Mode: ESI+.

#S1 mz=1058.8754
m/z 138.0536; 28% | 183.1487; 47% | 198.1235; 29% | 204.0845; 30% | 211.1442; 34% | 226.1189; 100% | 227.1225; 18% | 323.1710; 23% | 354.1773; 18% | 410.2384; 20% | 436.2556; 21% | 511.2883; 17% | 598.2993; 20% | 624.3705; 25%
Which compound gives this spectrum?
No confident formula. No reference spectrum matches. Elutes at 295 s.

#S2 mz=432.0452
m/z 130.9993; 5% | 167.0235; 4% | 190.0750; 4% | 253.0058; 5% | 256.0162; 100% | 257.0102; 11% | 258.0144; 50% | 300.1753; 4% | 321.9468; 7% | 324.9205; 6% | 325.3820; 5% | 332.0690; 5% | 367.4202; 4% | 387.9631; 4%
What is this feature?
No confident formula. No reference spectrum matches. Elutes at 92 s.

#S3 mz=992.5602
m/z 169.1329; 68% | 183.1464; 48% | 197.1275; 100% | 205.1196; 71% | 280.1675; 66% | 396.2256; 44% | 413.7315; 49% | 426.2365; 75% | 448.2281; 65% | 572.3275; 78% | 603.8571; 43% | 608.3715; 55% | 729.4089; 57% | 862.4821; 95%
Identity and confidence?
No confident formula. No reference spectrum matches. Elutes at 269 s.

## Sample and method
Organism: Homo sapiens
Acquired on: maXis
Material: breast milk
Clinical group: healthy
Method: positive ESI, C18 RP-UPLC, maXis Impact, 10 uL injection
Extract: methanol-water (4:1)
MassIVE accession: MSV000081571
